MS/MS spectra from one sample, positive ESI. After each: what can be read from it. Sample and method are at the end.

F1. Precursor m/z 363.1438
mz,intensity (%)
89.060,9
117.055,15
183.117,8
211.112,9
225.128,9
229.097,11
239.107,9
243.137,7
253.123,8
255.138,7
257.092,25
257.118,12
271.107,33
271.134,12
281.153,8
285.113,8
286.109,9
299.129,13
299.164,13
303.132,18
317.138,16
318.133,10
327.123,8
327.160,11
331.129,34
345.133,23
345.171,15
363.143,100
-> Ion C19H23O7+, likely [M+H]+ of C19H22O7; structure open. (p = 0.84). Retention 331 s.
Assigned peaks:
- 89.060: C4H9O2+
- 117.055: C5H9O3+
- 183.117: C14H15+ loss of C5H8O7
- 211.112: C15H15O+ loss of C4H8O6
- 225.128: C16H17O+ loss of C3H6O6
- 239.107: C16H15O2+ loss of C3H8O5
- 243.137: C16H19O2+ loss of C3H4O5
- 253.123: C17H17O2+ loss of C2H6O5
- 255.138: C17H19O2+ loss of C2H4O5
- 257.118: C16H17O3+ loss of C3H6O4
- 271.134: C17H19O3+ loss of C2H4O4
- 285.113: C17H17O4+ loss of C2H6O3
- 299.129: C18H19O4+ loss of CH2O2 + H2O
- 317.138: C18H21O5+ loss of CH2O2
- 327.123: C19H19O5+ loss of 2 H2O
- 345.133: C19H21O6+ loss of H2O
- 363.143: precursor

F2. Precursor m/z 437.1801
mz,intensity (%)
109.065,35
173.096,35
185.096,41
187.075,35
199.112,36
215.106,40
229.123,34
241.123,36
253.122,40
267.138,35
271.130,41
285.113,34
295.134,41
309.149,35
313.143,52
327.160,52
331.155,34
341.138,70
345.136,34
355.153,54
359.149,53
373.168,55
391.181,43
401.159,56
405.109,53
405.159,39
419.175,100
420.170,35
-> Ion C22H29O9+, likely [M+H]+ of C22H28O9; structure open. (p = 0.85). Retention 331 s.
Assigned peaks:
- 109.065: C7H9O+
- 173.096: C12H13O+
- 185.096: C13H13O+
- 187.075: C12H11O2+
- 199.112: C14H15O+
- 215.106: C14H15O2+
- 229.123: C15H17O2+
- 241.123: C16H17O2+ loss of C6H12O7
- 253.122: C17H17O2+ loss of C5H12O7
- 267.138: C18H19O2+ loss of C4H10O7
- 285.113: C17H17O4+ loss of C5H12O5
- 295.134: C19H19O3+ loss of C3H10O6
- 309.149: C20H21O3+ loss of C2H8O6
- 313.143: C19H21O4+ loss of C3H8O5
- 327.160: C20H23O4+ loss of C2H6O5
- 331.155: C19H23O5+ loss of C3H6O4
- 341.138: C20H21O5+ loss of C2H8O4
- 355.153: C21H23O5+ loss of CH6O4
- 359.149: C20H23O6+ loss of C2H6O3
- 401.159: C22H25O7+ loss of 2 H2O

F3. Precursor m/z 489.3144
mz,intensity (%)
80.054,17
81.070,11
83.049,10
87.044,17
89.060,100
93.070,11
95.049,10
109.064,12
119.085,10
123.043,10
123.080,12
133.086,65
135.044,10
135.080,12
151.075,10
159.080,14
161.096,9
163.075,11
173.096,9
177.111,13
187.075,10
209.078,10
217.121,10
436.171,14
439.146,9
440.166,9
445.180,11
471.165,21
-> Low-mass fragments fit 135.080 C9H11O+, 133.086 C6H13O3+, 123.080 C8H11O+, 119.085 C9H11+, 109.064 C7H9O+, 95.049 C6H7O+, 93.070 C7H9+, 89.060 C4H9O2+, 87.044 C4H7O2+, 83.049 C5H7O+, 81.070 C6H9+. Commonly read as 133.086 (polyethylene glycol unit), 89.060 (polyethylene glycol unit), though other structures fit. Formula: undetermined. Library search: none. Retention 332 s.

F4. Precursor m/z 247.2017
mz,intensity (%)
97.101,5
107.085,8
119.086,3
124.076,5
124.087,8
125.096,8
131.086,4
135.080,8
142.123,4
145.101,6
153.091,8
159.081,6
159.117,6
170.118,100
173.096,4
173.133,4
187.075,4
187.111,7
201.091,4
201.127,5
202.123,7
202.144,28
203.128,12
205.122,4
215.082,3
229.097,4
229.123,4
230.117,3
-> Mass differences fit C2H7N to 202.144. Low-mass fragments fit 125.096 C8H13O+. Formula candidates: C12H27N2O3+ (score 0.27, explains 47%). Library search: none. Retention 337 s.

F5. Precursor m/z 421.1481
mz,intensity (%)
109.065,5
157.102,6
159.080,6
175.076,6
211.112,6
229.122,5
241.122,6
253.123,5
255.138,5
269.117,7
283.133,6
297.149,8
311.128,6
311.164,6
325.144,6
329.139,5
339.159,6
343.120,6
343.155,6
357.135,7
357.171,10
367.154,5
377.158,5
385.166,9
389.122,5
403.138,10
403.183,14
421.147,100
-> Best ion formula, uncertain: C19H26NaO9+. This ion alone may not settle the call. (p = 0.56). Retention 339 s.
Assigned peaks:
- 109.065: C7H9O+
- 157.102: C12H13+
- 159.080: C11H11O+
- 175.076: C11H11O2+
- 211.112: C15H15O+
- 229.122: C15H17O2+ loss of C4H9NaO7
- 241.122: C16H17O2+ loss of C3H9NaO7
- 253.123: C17H17O2+ loss of C2H9NaO7
- 255.138: C17H19O2+ loss of C2H7NaO7
- 269.117: C17H17O3+ loss of C2H9NaO6
- 283.133: C18H19O3+ loss of CH7NaO6
- 329.139: C19H21O5+ loss of H5NaO4
- 377.158: C18H26NaO7+ loss of CO2
- 403.138: C19H24NaO8+ loss of H2O
- 421.147: precursor

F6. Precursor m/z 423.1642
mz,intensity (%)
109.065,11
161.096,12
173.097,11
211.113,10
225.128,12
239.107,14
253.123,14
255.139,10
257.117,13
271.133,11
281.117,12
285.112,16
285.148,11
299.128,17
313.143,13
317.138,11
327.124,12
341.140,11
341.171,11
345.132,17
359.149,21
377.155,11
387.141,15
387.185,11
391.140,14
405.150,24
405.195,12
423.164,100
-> Ion C21H27O9+, likely [M+H]+ of C21H26O9; structure open. (p = 0.86). Retention 345 s.
Assigned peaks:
- 109.065: C7H9O+
- 161.096: C11H13O+
- 173.097: C12H13O+
- 211.113: C15H15O+
- 225.128: C16H17O+ loss of C5H10O8
- 239.107: C16H15O2+ loss of C5H12O7
- 253.123: C17H17O2+ loss of C4H10O7
- 255.139: C17H19O2+ loss of C4H8O7
- 257.117: C16H17O3+ loss of C5H10O6
- 271.133: C17H19O3+ loss of C4H8O6
- 281.117: C18H17O3+ loss of C3H10O6
- 285.112: C17H17O4+ loss of C4H10O5
- 285.148: C18H21O3+ loss of C3H6O6
- 299.128: C18H19O4+ loss of C3H8O5
- 313.143: C19H21O4+ loss of C2H6O5
- 317.138: C18H21O5+ loss of C3H6O4
- 327.124: C19H19O5+ loss of C2H8O4
- 359.149: C20H23O6+ loss of CH2O2 + H2O
- 391.140: C20H23O8+ loss of CH4O
- 423.164: precursor

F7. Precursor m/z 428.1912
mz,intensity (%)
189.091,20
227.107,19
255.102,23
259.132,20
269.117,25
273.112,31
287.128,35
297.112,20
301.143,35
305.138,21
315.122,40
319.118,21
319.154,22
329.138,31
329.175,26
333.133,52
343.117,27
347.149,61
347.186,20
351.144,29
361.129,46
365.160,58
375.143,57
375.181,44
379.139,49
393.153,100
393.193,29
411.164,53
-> Ion C20H30NO9+, likely [M+NH4]+ of C20H26O9; structure open. (p = 0.98). Retention 347 s.
Assigned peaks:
- 189.091: C12H13O2+
- 227.107: C15H15O2+
- 259.132: C16H19O3+ loss of C4H11NO6
- 269.117: C17H17O3+ loss of C3H13NO6
- 287.128: C17H19O4+ loss of C3H11NO5
- 297.112: C18H17O4+ loss of C2H13NO5
- 301.143: C18H21O4+ loss of C2H9NO5
- 305.138: C17H21O5+ loss of C3H9NO4
- 315.122: C18H19O5+ loss of C2H11NO4
- 319.118: C17H19O6+ loss of C3H11NO3
- 319.154: C18H23O5+ loss of C2H7NO4
- 329.138: C19H21O5+ loss of CH9NO4
- 333.133: C18H21O6+ loss of C2H9NO3
- 343.117: C19H19O6+ loss of CH11NO3
- 347.149: C19H23O6+ loss of CH7NO3
- 351.144: C18H23O7+ loss of C2H7NO2
- 361.129: C19H21O7+ loss of CH9NO2
- 365.160: C19H25O7+ loss of CH5NO2
- 379.139: C19H23O8+ loss of CH7NO
- 411.164: C20H27O9+ loss of NH3

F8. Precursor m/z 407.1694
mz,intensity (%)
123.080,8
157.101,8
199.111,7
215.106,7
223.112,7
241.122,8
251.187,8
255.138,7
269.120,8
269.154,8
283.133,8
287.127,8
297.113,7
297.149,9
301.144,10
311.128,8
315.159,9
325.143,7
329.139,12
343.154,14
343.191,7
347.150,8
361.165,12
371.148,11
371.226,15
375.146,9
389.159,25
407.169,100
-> Ion C21H27O8+, likely [M+H]+ of C21H26O8; structure open. (p = 0.79). Retention 358 s.
Assigned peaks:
- 123.080: C8H11O+
- 157.101: C12H13+
- 199.111: C14H15O+
- 215.106: C14H15O2+ loss of C7H12O6
- 223.112: C16H15O+ loss of C5H12O7
- 241.122: C16H17O2+ loss of C5H10O6
- 255.138: C17H19O2+ loss of C4H8O6
- 269.154: C18H21O2+ loss of C3H6O6
- 283.133: C18H19O3+ loss of C3H8O5
- 287.127: C17H19O4+ loss of C4H8O4
- 297.113: C18H17O4+ loss of C3H10O4
- 297.149: C19H21O3+ loss of C2H6O5
- 301.144: C18H21O4+ loss of C3H6O4
- 311.128: C19H19O4+ loss of C2H8O4
- 315.159: C19H23O4+ loss of C2H4O4
- 325.143: C20H21O4+ loss of CH6O4
- 329.139: C19H21O5+ loss of C2H6O3
- 343.154: C20H23O5+ loss of CH2O2 + H2O
- 347.150: C19H23O6+ loss of C2H4O2
- 361.165: C20H25O6+ loss of CH2O2
- 371.148: C21H23O6+ loss of 2 H2O
- 389.159: C21H25O7+ loss of H2O
- 407.169: precursor

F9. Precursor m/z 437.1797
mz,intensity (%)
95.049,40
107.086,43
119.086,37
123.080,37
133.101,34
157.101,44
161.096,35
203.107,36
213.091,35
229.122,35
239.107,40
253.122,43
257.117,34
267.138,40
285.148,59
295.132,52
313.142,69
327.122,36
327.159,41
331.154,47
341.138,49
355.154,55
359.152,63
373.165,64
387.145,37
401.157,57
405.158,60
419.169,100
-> Ion C22H29O9+, likely [M+H]+ of C22H28O9; structure open. Likely class: Prenol lipids. (p = 0.83). Retention 360 s.
Assigned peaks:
- 95.049: C6H7O+
- 107.086: C8H11+
- 119.086: C9H11+
- 123.080: C8H11O+
- 133.101: C10H13+
- 157.101: C12H13+
- 161.096: C11H13O+
- 203.107: C13H15O2+
- 213.091: C14H13O2+
- 229.122: C15H17O2+
- 239.107: C16H15O2+ loss of C6H14O7
- 253.122: C17H17O2+ loss of C5H12O7
- 257.117: C16H17O3+ loss of C6H12O6
- 267.138: C18H19O2+ loss of C4H10O7
- 285.148: C18H21O3+ loss of C4H8O6
- 295.132: C19H19O3+ loss of C3H10O6
- 313.142: C19H21O4+ loss of C3H8O5
- 327.122: C19H19O5+ loss of C3H10O4
- 327.159: C20H23O4+ loss of C2H6O5
- 331.154: C19H23O5+ loss of C3H6O4
- 341.138: C20H21O5+ loss of C2H8O4
- 355.154: C21H23O5+ loss of CH6O4
- 373.165: C21H25O6+ loss of CH2O2 + H2O
- 387.145: C21H23O7+ loss of CH6O2
- 419.169: C22H27O8+ loss of H2O

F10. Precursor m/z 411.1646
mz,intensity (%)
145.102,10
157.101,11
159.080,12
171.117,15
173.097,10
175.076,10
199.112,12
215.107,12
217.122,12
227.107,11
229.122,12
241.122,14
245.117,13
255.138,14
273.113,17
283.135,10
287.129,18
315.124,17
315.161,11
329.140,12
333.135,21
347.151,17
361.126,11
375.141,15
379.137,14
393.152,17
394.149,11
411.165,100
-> Ion C20H27O9+, likely [M+H]+ of C20H26O9; structure open. (p = 0.84). Retention 361 s.
Assigned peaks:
- 145.102: C11H13+
- 157.101: C12H13+
- 159.080: C11H11O+
- 171.117: C13H15+
- 173.097: C12H13O+
- 175.076: C11H11O2+
- 199.112: C14H15O+
- 215.107: C14H15O2+ loss of C6H12O7
- 217.122: C14H17O2+ loss of C6H10O7
- 227.107: C15H15O2+ loss of C5H12O7
- 229.122: C15H17O2+ loss of C5H10O7
- 241.122: C16H17O2+ loss of C4H10O7
- 245.117: C15H17O3+ loss of C5H10O6
- 255.138: C17H19O2+ loss of C3H8O7
- 273.113: C16H17O4+ loss of C4H10O5
- 411.165: precursor

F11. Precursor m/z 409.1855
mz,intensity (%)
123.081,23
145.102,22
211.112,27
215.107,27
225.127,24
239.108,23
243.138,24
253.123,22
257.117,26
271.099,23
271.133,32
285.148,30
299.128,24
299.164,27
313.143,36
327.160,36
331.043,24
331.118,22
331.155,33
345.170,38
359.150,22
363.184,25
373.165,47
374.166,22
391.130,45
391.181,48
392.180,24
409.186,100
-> Best ion formula, uncertain: C21H29O8+. Likely class: Prenol lipids. (p = 0.61). Retention 364 s.
Assigned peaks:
- 123.081: C8H11O+
- 145.102: C11H13+
- 211.112: C15H15O+ loss of C6H14O7
- 215.107: C14H15O2+ loss of C7H14O6
- 225.127: C16H17O+ loss of C5H12O7
- 243.138: C16H19O2+ loss of C5H10O6
- 257.117: C16H17O3+ loss of C5H12O5
- 271.133: C17H19O3+ loss of C4H10O5
- 285.148: C18H21O3+ loss of C3H8O5
- 299.128: C18H19O4+ loss of C3H10O4
- 299.164: C19H23O3+ loss of C2H6O5
- 313.143: C19H21O4+ loss of C2H8O4
- 327.160: C20H23O4+ loss of CH6O4
- 331.118: C18H19O6+ loss of C3H10O2
- 331.155: C19H23O5+ loss of C2H6O3
- 345.170: C20H25O5+ loss of CH2O2 + H2O
- 359.150: C20H23O6+ loss of CH6O2
- 373.165: C21H25O6+ loss of 2 H2O
- 409.186: precursor

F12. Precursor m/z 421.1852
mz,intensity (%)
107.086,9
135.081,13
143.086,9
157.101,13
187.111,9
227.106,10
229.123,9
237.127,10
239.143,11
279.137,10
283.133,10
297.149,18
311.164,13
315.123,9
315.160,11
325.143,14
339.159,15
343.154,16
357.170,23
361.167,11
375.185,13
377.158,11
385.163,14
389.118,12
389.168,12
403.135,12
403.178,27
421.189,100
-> Best ion formula, uncertain: C22H29O8+. (p = 0.87). Retention 365 s.
Assigned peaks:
- 107.086: C8H11+
- 135.081: C9H11O+
- 143.086: C11H11+
- 157.101: C12H13+
- 187.111: C13H15O+
- 227.106: C15H15O2+ loss of C7H14O6
- 229.123: C15H17O2+ loss of C7H12O6
- 237.127: C17H17O+ loss of C5H12O7
- 239.143: C17H19O+ loss of C5H10O7
- 279.137: C19H19O2+ loss of C3H10O6
- 283.133: C18H19O3+ loss of C4H10O5
- 297.149: C19H21O3+ loss of C3H8O5
- 311.164: C20H23O3+ loss of C2H6O5
- 315.123: C18H19O5+ loss of C4H10O3
- 315.160: C19H23O4+ loss of C3H6O4
- 325.143: C20H21O4+ loss of C2H8O4
- 339.159: C21H23O4+ loss of CH6O4
- 343.154: C20H23O5+ loss of C2H6O3
- 357.170: C21H25O5+ loss of CH2O2 + H2O
- 421.189: precursor

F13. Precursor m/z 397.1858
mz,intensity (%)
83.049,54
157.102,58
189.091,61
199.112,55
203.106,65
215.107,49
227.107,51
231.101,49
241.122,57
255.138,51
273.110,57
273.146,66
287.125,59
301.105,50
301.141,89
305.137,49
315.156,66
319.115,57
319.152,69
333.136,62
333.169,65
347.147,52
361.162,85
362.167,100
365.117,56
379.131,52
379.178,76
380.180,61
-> Composition C20H29O8+; not identified further. This ion alone may not settle the call. Retention 365 s.

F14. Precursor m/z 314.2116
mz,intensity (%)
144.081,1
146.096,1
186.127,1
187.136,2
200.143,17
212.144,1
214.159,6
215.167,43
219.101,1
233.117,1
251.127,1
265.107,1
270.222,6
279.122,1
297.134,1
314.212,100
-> Composition C20H28NO2+; not identified further. A better scan would help confirm this. (p = 0.91). Retention 367 s.
Assigned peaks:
- 200.143: C14H18N+ loss of C6H10O2
- 214.159: C15H20N+ loss of C5H8O2
- 215.167: C15H21N+•
- 270.222: C19H28N+ loss of CO2
- 314.212: precursor

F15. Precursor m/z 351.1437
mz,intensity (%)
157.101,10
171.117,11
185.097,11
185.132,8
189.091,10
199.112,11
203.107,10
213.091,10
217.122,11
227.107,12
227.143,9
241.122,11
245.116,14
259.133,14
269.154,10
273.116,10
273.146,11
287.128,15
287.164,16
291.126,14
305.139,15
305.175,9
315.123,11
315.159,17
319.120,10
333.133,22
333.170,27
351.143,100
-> Ion C18H23O7+, likely [M+H]+ of C18H22O7; structure open. (p = 0.88). Retention 369 s.
Assigned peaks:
- 157.101: C12H13+ loss of C6H10O7
- 171.117: C13H15+ loss of C5H8O7
- 185.097: C13H13O+ loss of C5H10O6
- 185.132: C14H17+ loss of C4H6O7
- 189.091: C12H13O2+ loss of C6H10O5
- 199.112: C14H15O+ loss of C4H8O6
- 203.107: C13H15O2+ loss of C5H8O5
- 213.091: C14H13O2+ loss of C4H10O5
- 217.122: C14H17O2+ loss of C4H6O5
- 227.107: C15H15O2+ loss of C3H8O5
- 227.143: C16H19O+ loss of C2H4O6
- 241.122: C16H17O2+ loss of C2H6O5
- 259.133: C16H19O3+ loss of C2H4O4
- 287.128: C17H19O4+ loss of CH2O2 + H2O
- 305.139: C17H21O5+ loss of CH2O2
- 315.123: C18H19O5+ loss of 2 H2O
- 333.133: C18H21O6+ loss of H2O
- 351.143: precursor

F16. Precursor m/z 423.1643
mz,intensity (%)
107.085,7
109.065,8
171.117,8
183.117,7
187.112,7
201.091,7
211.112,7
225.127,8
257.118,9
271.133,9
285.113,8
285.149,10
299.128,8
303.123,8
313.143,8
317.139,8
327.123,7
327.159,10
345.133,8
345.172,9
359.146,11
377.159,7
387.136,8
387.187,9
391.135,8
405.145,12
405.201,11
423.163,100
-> Best ion formula, uncertain: C21H27O9+. A better scan would help confirm this. (p = 0.72). Retention 378 s.
Assigned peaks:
- 107.085: C8H11+
- 109.065: C7H9O+
- 171.117: C13H15+
- 183.117: C14H15+
- 187.112: C13H15O+
- 201.091: C13H13O2+
- 211.112: C15H15O+
- 225.127: C16H17O+ loss of C5H10O8
- 257.118: C16H17O3+ loss of C5H10O6
- 271.133: C17H19O3+ loss of C4H8O6
- 285.113: C17H17O4+ loss of C4H10O5
- 285.149: C18H21O3+ loss of C3H6O6
- 299.128: C18H19O4+ loss of C3H8O5
- 303.123: C17H19O5+ loss of C4H8O4
- 313.143: C19H21O4+ loss of C2H6O5
- 317.139: C18H21O5+ loss of C3H6O4
- 327.123: C19H19O5+ loss of C2H8O4
- 327.159: C20H23O4+ loss of CH4O5
- 345.133: C19H21O6+ loss of C2H6O3
- 377.159: C20H25O7+ loss of CH2O2
- 423.163: precursor

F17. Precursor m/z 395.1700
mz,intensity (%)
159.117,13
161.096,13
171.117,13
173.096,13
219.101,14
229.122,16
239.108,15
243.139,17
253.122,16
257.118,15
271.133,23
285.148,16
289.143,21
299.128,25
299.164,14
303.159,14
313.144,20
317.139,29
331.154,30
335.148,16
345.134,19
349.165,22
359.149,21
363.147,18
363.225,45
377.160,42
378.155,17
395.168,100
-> Ion C20H27O8+, likely [M+H]+ of C20H26O8; structure open. (p = 0.85). Retention 380 s.
Assigned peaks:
- 159.117: C12H15+
- 161.096: C11H13O+
- 171.117: C13H15+
- 173.096: C12H13O+
- 219.101: C13H15O3+ loss of C7H12O5
- 229.122: C15H17O2+ loss of C5H10O6
- 243.139: C16H19O2+ loss of C4H8O6
- 253.122: C17H17O2+ loss of C3H10O6
- 257.118: C16H17O3+ loss of C4H10O5
- 271.133: C17H19O3+ loss of C3H8O5
- 285.148: C18H21O3+ loss of C2H6O5
- 289.143: C17H21O4+ loss of C3H6O4
- 299.128: C18H19O4+ loss of C2H8O4
- 299.164: C19H23O3+ loss of CH4O5
- 303.159: C18H23O4+ loss of C2H4O4
- 313.144: C19H21O4+ loss of CH6O4
- 317.139: C18H21O5+ loss of C2H6O3
- 331.154: C19H23O5+ loss of CH2O2 + H2O
- 335.148: C18H23O6+ loss of C2H4O2
- 345.134: C19H21O6+ loss of CH6O2
- 349.165: C19H25O6+ loss of CH2O2
- 359.149: C20H23O6+ loss of 2 H2O
- 377.160: C20H25O7+ loss of H2O
- 395.168: precursor

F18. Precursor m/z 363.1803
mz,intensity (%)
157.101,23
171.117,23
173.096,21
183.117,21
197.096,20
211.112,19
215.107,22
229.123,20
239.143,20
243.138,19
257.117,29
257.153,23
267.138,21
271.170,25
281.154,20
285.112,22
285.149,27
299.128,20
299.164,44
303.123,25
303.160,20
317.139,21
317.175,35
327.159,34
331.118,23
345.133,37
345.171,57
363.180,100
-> Ion C20H27O6+, likely [M+H]+ of C20H26O6; structure open. (p = 0.89). Retention 381 s.
Assigned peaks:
- 157.101: C12H13+
- 171.117: C13H15+ loss of C7H12O6
- 173.096: C12H13O+ loss of C8H14O5
- 183.117: C14H15+ loss of C6H12O6
- 197.096: C14H13O+ loss of C6H14O5
- 211.112: C15H15O+ loss of C5H12O5
- 215.107: C14H15O2+ loss of C6H12O4
- 229.123: C15H17O2+ loss of C5H10O4
- 239.143: C17H19O+ loss of C3H8O5
- 243.138: C16H19O2+ loss of C4H8O4
- 257.117: C16H17O3+ loss of C4H10O3
- 257.153: C17H21O2+ loss of C3H6O4
- 267.138: C18H19O2+ loss of C2H8O4
- 271.170: C18H23O2+ loss of C2H4O4
- 281.154: C19H21O2+ loss of CH6O4
- 285.112: C17H17O4+ loss of C3H10O2
- 285.149: C18H21O3+ loss of C2H6O3
- 299.128: C18H19O4+ loss of C2H8O2
- 299.164: C19H23O3+ loss of CH2O2 + H2O
- 303.123: C17H19O5+ loss of C3H8O
- 303.160: C18H23O4+ loss of C2H4O2
- 317.139: C18H21O5+ loss of C2H6O
- 317.175: C19H25O4+ loss of CH2O2
- 327.159: C20H23O4+ loss of 2 H2O
- 345.171: C20H25O5+ loss of H2O
- 363.180: precursor

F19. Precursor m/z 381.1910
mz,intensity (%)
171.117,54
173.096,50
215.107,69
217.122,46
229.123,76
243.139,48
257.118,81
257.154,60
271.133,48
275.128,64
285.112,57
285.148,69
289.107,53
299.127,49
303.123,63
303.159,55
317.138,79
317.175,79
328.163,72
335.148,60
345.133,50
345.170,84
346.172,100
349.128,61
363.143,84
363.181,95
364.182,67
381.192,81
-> Composition C20H29O7+; not identified further. (p = 0.91). Retention 389 s.
Assigned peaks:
- 171.117: C13H15+
- 173.096: C12H13O+
- 215.107: C14H15O2+ loss of C6H14O5
- 217.122: C14H17O2+ loss of C6H12O5
- 229.123: C15H17O2+ loss of C5H12O5
- 243.139: C16H19O2+ loss of C4H10O5
- 257.154: C17H21O2+ loss of C3H8O5
- 271.133: C17H19O3+ loss of C3H10O4
- 275.128: C16H19O4+ loss of C4H10O3
- 285.112: C17H17O4+ loss of C3H12O3
- 285.148: C18H21O3+ loss of C2H8O4
- 299.127: C18H19O4+ loss of C2H10O3
- 303.123: C17H19O5+ loss of C3H10O2
- 303.159: C18H23O4+ loss of C2H6O3
- 317.138: C18H21O5+ loss of C2H8O2
- 317.175: C19H25O4+ loss of CH2O2 + H2O
- 335.148: C18H23O6+ loss of C2H6O
- 345.170: C20H25O5+ loss of 2 H2O
- 363.181: C20H27O6+ loss of H2O
- 381.192: precursor

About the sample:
Source given for the study: environmental samples
Mass spectrometer: Q Exactive
Study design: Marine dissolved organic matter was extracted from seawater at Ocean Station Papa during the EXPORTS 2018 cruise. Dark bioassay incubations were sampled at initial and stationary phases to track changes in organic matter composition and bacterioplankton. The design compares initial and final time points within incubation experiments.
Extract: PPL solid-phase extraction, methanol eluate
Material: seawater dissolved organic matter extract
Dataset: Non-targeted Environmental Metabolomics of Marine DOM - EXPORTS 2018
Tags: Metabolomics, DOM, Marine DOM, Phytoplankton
